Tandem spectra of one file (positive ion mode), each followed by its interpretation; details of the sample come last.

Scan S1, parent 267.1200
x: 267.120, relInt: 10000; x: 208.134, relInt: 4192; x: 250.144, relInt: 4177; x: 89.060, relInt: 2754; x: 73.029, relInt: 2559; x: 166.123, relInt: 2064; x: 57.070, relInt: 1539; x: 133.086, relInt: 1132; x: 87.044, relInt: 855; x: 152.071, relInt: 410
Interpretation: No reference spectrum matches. No confident formula. Fragments with one fitting formula: 133.086 C6H13O3+, 89.060 C4H9O2+, 87.044 C4H7O2+, 73.029 C3H5O2+, 57.070 C4H9+. Often a marker: 133.086 (polyethylene glycol unit), 89.060 (polyethylene glycol unit); isomers are possible. Retention 3.4 min.

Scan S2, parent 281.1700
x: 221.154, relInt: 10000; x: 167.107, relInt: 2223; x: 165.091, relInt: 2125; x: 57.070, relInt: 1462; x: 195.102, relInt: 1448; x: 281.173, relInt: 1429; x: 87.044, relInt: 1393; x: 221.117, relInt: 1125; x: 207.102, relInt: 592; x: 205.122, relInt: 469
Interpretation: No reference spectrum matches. No confident formula. Fragments with one fitting formula: 87.044 C4H7O2+, 57.070 C4H9+. Retention 3.4 min.

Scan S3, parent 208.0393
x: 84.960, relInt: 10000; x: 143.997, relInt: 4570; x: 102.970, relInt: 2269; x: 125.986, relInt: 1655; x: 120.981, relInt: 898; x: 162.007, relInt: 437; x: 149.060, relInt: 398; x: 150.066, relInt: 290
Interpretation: Reads as calcium adduct ion (CaC7H10N3O2+). Retention 3.4 min.

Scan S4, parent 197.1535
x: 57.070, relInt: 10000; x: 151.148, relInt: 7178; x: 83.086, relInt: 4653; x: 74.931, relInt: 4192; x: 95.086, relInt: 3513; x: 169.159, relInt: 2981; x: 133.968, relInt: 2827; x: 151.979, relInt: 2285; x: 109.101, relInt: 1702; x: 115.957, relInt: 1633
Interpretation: C12H21O2+; most likely C12H20O2 as [M+H]+. No structure assigned. Retention 3.4 min.
Peak formulas, by exact mass: 57.070 C4H9+ (loss of C8H12O2); 83.086 C6H11+ (loss of C6H10O2); 95.086 C7H11+ (loss of C5H10O2); 109.101 C8H13+ (loss of C4H8O2); 151.148 C11H19+ (loss of CH2O2); 169.159 C11H21O+ (loss of CO)

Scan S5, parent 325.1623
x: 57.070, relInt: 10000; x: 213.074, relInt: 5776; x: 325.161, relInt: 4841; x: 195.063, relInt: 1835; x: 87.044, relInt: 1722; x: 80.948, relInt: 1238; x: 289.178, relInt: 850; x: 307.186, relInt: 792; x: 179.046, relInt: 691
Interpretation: C15H26NaO6+; most likely C15H26O6 as [M+Na]+. No structure assigned. Retention 3.4 min.
Peak formulas, by exact mass: 57.070 C4H9+; 87.044 C4H7O2+; 195.063 C8H12NaO4+ (loss of C7H14O2); 213.074 C8H14NaO5+ (loss of C7H12O); 325.161 C15H26NaO6+ (precursor)

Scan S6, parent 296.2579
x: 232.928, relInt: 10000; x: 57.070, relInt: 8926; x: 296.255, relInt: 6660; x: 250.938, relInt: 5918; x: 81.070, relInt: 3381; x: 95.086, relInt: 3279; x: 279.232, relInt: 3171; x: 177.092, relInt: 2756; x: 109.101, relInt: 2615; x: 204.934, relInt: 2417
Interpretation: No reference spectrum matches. No confident formula. Neutral losses: NH3 to 279.232. Fragments with one fitting formula: 109.101 C8H13+, 95.086 C7H11+, 81.070 C6H9+, 57.070 C4H9+. Retention 3.4 min.

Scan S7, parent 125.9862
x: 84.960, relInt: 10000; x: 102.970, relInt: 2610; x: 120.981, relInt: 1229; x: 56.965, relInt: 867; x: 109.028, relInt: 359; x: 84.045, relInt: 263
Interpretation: Reads as calcium adduct ion (CaC3H4NO2+). Retention 3.5 min.

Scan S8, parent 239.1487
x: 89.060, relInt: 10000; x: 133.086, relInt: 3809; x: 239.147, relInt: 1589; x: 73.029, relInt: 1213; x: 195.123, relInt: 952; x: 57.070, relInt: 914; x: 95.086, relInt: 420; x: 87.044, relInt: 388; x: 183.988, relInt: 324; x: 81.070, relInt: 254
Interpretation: Likely pentaethylene glycol, OCCOCCOCCOCCOCCO (C10H22O6, [M+H]+). Retention 3.5 min.
Peak formulas, by exact mass: 57.070 C4H9+ (loss of C6H14O6); 73.029 C3H5O2+ (loss of C7H18O4); 89.060 C4H9O2+ (*CCOCCO); 95.086 C7H11+ (loss of C3H12O6); 133.086 C6H13O3+ (*CCOCCOCCO); 195.123 C8H19O5+ (loss of C2H4O); 239.147 C10H23O6+ (precursor)
Ranked candidates for C10H22O6 [M+H]+: pentaethylene glycol, OCCOCCOCCOCCOCCO: 0.85; none of these: 0.15

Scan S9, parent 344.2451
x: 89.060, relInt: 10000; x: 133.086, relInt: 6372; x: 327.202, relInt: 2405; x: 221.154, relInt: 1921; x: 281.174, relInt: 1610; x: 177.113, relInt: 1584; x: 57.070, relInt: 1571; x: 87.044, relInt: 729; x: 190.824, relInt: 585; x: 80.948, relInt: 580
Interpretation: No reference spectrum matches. No confident formula. Fragments with one fitting formula: 133.086 C6H13O3+, 89.060 C4H9O2+, 87.044 C4H7O2+, 57.070 C4H9+. Often a marker: 133.086 (polyethylene glycol unit), 89.060 (polyethylene glycol unit); isomers are possible. Retention 3.5 min.

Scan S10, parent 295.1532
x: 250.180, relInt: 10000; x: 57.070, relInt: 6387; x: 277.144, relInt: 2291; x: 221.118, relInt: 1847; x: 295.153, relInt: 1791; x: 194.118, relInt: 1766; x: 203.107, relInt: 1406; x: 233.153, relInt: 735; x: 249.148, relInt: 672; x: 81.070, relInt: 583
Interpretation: Best ion formula, uncertain: C16H23O5+. Retention 3.5 min.
Peak formulas, by exact mass: 57.070 C4H9+; 81.070 C6H9+; 203.107 C13H15O2+ (loss of C3H8O3); 221.118 C13H17O3+ (loss of C3H6O2); 233.153 C15H21O2+ (loss of CH2O3); 249.148 C15H21O3+ (loss of CH2O2); 277.144 C16H21O4+ (loss of H2O); 295.153 C16H23O5+ (precursor)

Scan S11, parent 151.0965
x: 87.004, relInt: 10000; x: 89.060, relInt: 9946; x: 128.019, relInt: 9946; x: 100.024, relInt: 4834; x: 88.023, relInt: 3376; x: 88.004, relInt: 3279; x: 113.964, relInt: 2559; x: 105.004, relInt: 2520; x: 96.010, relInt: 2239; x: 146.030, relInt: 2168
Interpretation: The ion is C6H15O4+. Some main peaks are unassigned, so the spectrum may be mixed. Retention 3.5 min.

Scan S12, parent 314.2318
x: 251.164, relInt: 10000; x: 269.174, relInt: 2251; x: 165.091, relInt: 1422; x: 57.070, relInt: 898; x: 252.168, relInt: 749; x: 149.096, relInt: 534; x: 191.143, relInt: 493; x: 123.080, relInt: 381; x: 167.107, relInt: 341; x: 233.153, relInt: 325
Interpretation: Best ion formula, uncertain: C17H32NO4+. Retention 3.5 min.
Peak formulas, by exact mass: 57.070 C4H9+; 149.096 C10H13O+ (loss of C7H19NO3); 165.091 C10H13O2+ (loss of C7H19NO2); 251.164 C15H23O3+ (loss of C2H9NO); 269.174 C15H25O4+ (loss of C2H7N)

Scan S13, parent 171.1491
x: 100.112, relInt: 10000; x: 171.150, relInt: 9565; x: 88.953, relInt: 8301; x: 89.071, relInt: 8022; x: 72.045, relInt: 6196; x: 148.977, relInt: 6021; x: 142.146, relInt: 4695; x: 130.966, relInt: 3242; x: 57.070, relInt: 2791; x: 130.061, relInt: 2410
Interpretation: C9H19N2O+; most likely C9H18N2O as [M+H]+. No structure assigned. Retention 3.5 min.
Peak formulas, by exact mass: 57.070 C4H9+ (loss of C5H10N2O); 72.045 C3H6NO+ (loss of C6H13N); 89.071 C3H9N2O+ (loss of C6H10); 100.112 C6H14N+ (loss of C3H5NO); 171.150 C9H19N2O+ (precursor)
Ranked candidates for C9H18N2O [M+H]+: 3-Cyclohexyl-1,1-dimethylurea, CN(C)C(=O)NC1CCCCC1: 0.32; 1-Cyclohexyl-3-ethylurea, CCNC(=O)NC1CCCCC1: 0.04; none of these: 0.64

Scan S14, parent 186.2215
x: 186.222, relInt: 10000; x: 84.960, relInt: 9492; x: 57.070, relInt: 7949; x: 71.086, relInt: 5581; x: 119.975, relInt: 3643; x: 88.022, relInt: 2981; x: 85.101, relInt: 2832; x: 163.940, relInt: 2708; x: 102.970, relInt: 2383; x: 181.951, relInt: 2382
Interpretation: The ion is C12H28N+. Some main peaks are unassigned, so the spectrum may be mixed. Retention 3.5 min.

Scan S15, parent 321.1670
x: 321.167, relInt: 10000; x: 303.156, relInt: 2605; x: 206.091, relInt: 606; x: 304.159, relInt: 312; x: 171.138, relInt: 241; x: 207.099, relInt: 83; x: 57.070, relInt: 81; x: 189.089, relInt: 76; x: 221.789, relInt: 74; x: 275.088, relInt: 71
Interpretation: Best ion formula, uncertain: C16H26NaO5+. Retention 3.5 min.
Peak formulas, by exact mass: 171.138 C10H19O2+ (loss of C6H7NaO3); 303.156 C16H24NaO4+ (loss of H2O); 321.167 C16H26NaO5+ (precursor)

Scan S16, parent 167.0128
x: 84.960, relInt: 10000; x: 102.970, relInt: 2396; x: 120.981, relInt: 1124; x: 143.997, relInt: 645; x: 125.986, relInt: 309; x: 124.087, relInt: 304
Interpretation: Reads as inorganic or metal-containing ion. Retention 3.5 min.

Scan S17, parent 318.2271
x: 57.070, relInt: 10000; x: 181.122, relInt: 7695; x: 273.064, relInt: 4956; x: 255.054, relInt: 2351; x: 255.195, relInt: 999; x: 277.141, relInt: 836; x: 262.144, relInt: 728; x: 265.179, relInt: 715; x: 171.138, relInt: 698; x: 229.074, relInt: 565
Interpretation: Best ion formula, uncertain: C16H32NO5+. A better scan would help confirm this. Some main peaks are unassigned, so the spectrum may be mixed. Retention 3.6 min.

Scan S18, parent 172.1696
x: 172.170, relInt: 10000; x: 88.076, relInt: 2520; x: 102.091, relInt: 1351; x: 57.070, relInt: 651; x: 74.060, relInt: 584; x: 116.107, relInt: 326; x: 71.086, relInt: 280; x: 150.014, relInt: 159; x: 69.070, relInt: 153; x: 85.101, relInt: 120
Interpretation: Likely Decanamide, CCCCCCCCCC(N)=O (C10H21NO, [M+H]+). Retention 3.6 min.
Peak formulas, by exact mass: 57.070 C4H9+ (*CCCC); 69.070 C5H9+ (loss of C5H13NO); 71.086 C5H11+ (*CCCCC); 74.060 C3H8NO+ (loss of C7H14); 85.101 C6H13+ (*CCCCCC); 88.076 C4H10NO+ (*CCCC(N)=O); 102.091 C5H12NO+ (*CCCCC(N)=O); 116.107 C6H14NO+ (*CCCCCC(N)=O); 172.170 C10H22NO+ (precursor)
Ranked candidates for C10H21NO [M+H]+: Decanamide, CCCCCCCCCC(N)=O: 0.74; none of these: 0.26

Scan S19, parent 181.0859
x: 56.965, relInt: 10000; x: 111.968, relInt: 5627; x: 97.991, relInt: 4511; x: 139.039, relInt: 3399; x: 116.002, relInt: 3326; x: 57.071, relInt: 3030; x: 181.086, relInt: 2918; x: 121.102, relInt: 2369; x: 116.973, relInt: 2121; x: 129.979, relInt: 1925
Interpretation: The ion is C10H13O3+. A better scan would help confirm this. Some main peaks are unassigned, so the spectrum may be mixed. Retention 3.6 min.

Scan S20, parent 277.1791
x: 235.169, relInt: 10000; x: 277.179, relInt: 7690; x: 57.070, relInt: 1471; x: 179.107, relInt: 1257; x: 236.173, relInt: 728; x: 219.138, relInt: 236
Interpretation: Tentatively (2,6-ditert-butyl-4-formylphenyl) acetate, CC(=O)Oc1c(C(C)(C)C)cc(C=O)cc1C(C)(C)C or a related isomer (C17H24O3, [M+H]+). Retention 3.6 min.
Peak formulas, by exact mass: 57.070 C4H9+; 179.107 C11H15O2+ (loss of C6H10O); 235.169 C15H23O2+ (loss of C2H2O); 277.179 C17H25O3+ (precursor)
Ranked candidates for C17H24O3 [M+H]+: (2,6-ditert-butyl-4-formylphenyl) acetate, CC(=O)Oc1c(C(C)(C)C)cc(C=O)cc1C(C)(C)C: 0.21; (2,4-ditert-butyl-6-formylphenyl) acetate, CC(=O)Oc1c(C=O)cc(C(C)(C)C)cc1C(C)(C)C: 0.05; (3,6-ditert-butyl-2-formylphenyl) acetate, CC(=O)Oc1c(C(C)(C)C)ccc(C(C)(C)C)c1C=O: 0.03; CC(=O)OC=C1C=C(C(C)(C)C)C(=O)C(C(C)(C)C)=C1: 0.03; none of these: 0.68

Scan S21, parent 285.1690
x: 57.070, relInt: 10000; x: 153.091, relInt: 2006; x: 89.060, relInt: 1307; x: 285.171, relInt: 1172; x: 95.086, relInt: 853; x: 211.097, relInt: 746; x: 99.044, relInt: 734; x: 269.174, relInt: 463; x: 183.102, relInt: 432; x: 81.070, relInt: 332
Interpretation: C15H25O5+; most likely C15H24O5 as [M+H]+. No structure assigned. Retention 3.6 min.
Peak formulas, by exact mass: 57.070 C4H9+; 89.060 C4H9O2+ (loss of C11H16O3); 95.086 C7H11+ (loss of C8H14O5); 99.044 C5H7O2+ (loss of C10H18O3); 153.091 C9H13O2+ (loss of C6H12O3); 183.102 C10H15O3+ (loss of C5H10O2); 211.097 C11H15O4+ (loss of C4H10O); 285.171 C15H25O5+ (precursor)

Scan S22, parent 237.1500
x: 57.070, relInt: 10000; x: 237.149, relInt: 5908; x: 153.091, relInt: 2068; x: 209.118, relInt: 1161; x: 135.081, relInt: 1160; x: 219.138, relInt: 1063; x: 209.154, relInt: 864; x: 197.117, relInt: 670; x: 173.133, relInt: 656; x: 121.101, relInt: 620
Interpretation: C14H21O3+; most likely C14H20O3 as [M+H]+. No structure assigned. Retention 3.6 min.
Peak formulas, by exact mass: 57.070 C4H9+ (loss of C10H12O3); 121.101 C9H13+ (loss of C5H8O3); 135.081 C9H11O+ (loss of C5H10O2); 153.091 C9H13O2+ (loss of C5H8O); 173.133 C13H17+ (loss of CH2O2 + H2O); 197.117 C11H17O3+ (loss of C3H4); 209.118 C12H17O3+ (loss of C2H4); 209.154 C13H21O2+ (loss of CO); 219.138 C14H19O2+ (loss of H2O); 237.149 C14H21O3+ (precursor)

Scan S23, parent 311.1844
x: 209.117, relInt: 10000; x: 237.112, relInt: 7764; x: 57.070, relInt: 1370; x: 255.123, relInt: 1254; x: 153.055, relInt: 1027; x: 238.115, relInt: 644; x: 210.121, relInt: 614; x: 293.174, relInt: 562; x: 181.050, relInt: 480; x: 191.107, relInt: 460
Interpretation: Best ion formula, uncertain: C17H27O5+. Retention 3.6 min.
Peak formulas, by exact mass: 57.070 C4H9+; 153.055 C8H9O3+ (loss of C9H18O2); 181.050 C9H9O4+ (loss of C8H18O); 191.107 C12H15O2+ (loss of C5H12O3); 209.117 C12H17O3+ (loss of C5H10O2); 237.112 C13H17O4+ (loss of C4H10O); 255.123 C13H19O5+ (loss of C4H8); 293.174 C17H25O4+ (loss of H2O)

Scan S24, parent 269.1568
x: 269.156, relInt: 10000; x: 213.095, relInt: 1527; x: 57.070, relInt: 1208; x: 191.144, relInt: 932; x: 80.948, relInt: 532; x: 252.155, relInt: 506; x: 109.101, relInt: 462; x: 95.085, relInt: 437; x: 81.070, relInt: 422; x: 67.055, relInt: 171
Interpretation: Best ion formula, uncertain: C15H25O2S+. Retention 3.6 min.
Peak formulas, by exact mass: 57.070 C4H9+; 67.055 C5H7+; 81.070 C6H9+ (loss of C9H16O2S); 95.085 C7H11+ (loss of C8H14O2S); 109.101 C8H13+ (loss of C7H12O2S); 191.144 C13H19O+ (loss of C2H6OS); 213.095 C11H17O2S+ (loss of C4H8); 252.155 C15H24OS+•; 269.156 C15H25O2S+ (precursor)
Ranked candidates for C15H24O2S [M+H]+: CC(C)=CCCC(C)=CCC1C(C)=CCS1(=O)=O: 0.18; CC(C)=CCCC(C)=CCCC1=CCS(=O)(=O)C1: 0.12; CC(C)=CCCC(C)=CCC1=C(C)CCS1(=O)=O: 0.10; none of these: 0.60

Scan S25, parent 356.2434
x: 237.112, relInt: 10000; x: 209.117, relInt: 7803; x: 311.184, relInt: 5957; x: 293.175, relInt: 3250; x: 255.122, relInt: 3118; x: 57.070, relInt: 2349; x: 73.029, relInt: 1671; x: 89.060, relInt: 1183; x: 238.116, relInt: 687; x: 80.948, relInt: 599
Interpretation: C19H34NO5+; most likely C19H30O5 as [M+NH4]+. No structure assigned. Retention 3.6 min.
Peak formulas, by exact mass: 57.070 C4H9+; 73.029 C3H5O2+; 209.117 C12H17O3+ (loss of C7H17NO2); 255.122 C13H19O5+ (loss of C6H15N); 293.175 C17H25O4+ (loss of C2H9NO); 311.184 C17H27O5+ (loss of C2H7N)

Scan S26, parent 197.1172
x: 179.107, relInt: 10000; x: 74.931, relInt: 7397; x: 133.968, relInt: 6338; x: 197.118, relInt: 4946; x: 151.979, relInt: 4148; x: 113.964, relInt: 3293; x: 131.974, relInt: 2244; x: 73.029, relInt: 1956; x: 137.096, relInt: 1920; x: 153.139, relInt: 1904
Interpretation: C11H17O3+; most likely C11H16O3 as [M+H]+. No structure assigned. Some main peaks are unassigned, so the spectrum may be mixed. Retention 3.6 min.

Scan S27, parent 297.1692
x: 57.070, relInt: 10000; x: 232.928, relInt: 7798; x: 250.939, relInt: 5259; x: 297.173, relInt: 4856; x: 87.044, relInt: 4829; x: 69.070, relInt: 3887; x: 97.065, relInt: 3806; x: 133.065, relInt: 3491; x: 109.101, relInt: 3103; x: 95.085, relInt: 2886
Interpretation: Best ion formula, uncertain: C16H25O5+. Retention 3.7 min.
Peak formulas, by exact mass: 57.070 C4H9+; 69.070 C5H9+; 87.044 C4H7O2+; 95.085 C7H11+; 97.065 C6H9O+; 109.101 C8H13+ (loss of C8H12O5); 133.065 C9H9O+ (loss of C7H16O4); 297.173 C16H25O5+ (precursor)

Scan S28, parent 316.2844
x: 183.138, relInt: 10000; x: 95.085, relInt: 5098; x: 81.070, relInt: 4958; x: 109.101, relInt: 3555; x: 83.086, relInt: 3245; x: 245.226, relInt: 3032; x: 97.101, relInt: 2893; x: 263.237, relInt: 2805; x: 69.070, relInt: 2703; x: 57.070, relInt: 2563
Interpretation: C18H38NO3+; most likely C18H34O3 as [M+NH4]+. No structure assigned. Retention 3.7 min.
Peak formulas, by exact mass: 57.070 C4H9+; 69.070 C5H9+; 81.070 C6H9+; 83.086 C6H11+; 95.085 C7H11+; 97.101 C7H13+; 109.101 C8H13+; 245.226 C18H29+ (loss of H9NO3); 263.237 C18H31O+ (loss of 2 H2O + NH3)
Ranked candidates for C18H34O3 [M+NH4]+: FA 18:1+1O, CCCCCCCCC1OC1CCCCCCCC(=O)O: 0.30; 10-Oxooctadecanoic acid, CCCCCCCCC(=O)CCCCCCCCC(=O)O: 0.09; none of these: 0.61

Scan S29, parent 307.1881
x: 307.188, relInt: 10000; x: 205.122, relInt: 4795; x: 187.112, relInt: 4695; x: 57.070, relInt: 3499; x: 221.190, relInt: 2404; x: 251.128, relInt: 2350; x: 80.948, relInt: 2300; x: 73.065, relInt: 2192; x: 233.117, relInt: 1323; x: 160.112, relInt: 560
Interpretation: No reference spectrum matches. Candidate ion formulas, none certain: C16H28NaO4+ (64% of fragment height). Fragments with one fitting formula: 160.112 C11H14N+, 73.065 C4H9O+, 57.070 C4H9+. Retention 3.7 min.

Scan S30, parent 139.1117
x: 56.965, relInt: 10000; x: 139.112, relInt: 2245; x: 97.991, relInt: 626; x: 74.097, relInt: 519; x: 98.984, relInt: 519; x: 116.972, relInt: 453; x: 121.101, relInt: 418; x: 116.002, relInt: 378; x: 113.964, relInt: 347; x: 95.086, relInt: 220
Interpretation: The ion is C9H15O+. A better scan would help confirm this. Some main peaks are unassigned, so the spectrum may be mixed. Retention 3.8 min.

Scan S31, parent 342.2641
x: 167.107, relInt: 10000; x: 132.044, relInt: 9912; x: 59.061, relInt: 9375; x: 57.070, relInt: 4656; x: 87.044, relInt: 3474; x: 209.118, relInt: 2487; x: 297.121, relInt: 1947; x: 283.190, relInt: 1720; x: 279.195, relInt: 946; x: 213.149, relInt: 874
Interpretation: Best ion formula, uncertain: C19H36NO4+. A better scan would help confirm this. Retention 3.8 min.
Peak formulas, by exact mass: 57.070 C4H9+; 87.044 C4H7O2+; 132.044 C8H6NO+; 167.107 C10H15O2+ (loss of C9H21NO2); 213.149 C12H21O3+ (loss of C7H15NO); 279.195 C17H27O3+ (loss of C2H9NO); 283.190 C16H27O4+ (loss of C3H9N)

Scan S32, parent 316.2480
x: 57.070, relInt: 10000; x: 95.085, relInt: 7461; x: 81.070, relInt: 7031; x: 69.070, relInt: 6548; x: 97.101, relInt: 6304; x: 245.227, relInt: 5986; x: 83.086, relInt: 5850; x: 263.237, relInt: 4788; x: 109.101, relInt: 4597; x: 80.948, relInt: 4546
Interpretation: Best ion formula, uncertain: C17H34NO4+. Retention 3.8 min.
Peak formulas, by exact mass: 57.070 C4H9+; 69.070 C5H9+; 81.070 C6H9+; 83.086 C6H11+; 95.085 C7H11+; 97.101 C7H13+; 109.101 C8H13+

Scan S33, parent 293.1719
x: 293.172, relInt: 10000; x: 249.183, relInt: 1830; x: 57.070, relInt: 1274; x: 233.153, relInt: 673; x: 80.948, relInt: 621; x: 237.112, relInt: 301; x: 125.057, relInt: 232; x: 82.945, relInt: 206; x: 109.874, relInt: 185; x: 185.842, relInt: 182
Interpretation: C15H26NaO4+; most likely C15H26O4 as [M+Na]+. No structure assigned. A better scan would help confirm this. Retention 3.8 min.
Peak formulas, by exact mass: 57.070 C4H9+; 125.057 C5H10NaO2+ (loss of C10H16O2); 233.153 C15H21O2+ (loss of H5NaO2); 249.183 C14H26NaO2+ (loss of CO2); 293.172 C15H26NaO4+ (precursor)

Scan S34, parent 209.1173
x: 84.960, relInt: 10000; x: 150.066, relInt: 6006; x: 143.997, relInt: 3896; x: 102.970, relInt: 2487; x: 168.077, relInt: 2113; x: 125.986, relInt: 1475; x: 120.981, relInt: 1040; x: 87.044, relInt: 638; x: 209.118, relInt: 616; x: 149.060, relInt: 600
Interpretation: The ion is C12H17O3+. A better scan would help confirm this. Some main peaks are unassigned, so the spectrum may be mixed. Retention 3.8 min.

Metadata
Source given for the study: environmental samples
Mass spectrometer: Q Exactive
Preparation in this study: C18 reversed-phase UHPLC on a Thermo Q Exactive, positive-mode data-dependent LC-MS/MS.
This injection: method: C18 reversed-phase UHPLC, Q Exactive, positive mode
Data set: EMP 500 Metabolomics
MassIVE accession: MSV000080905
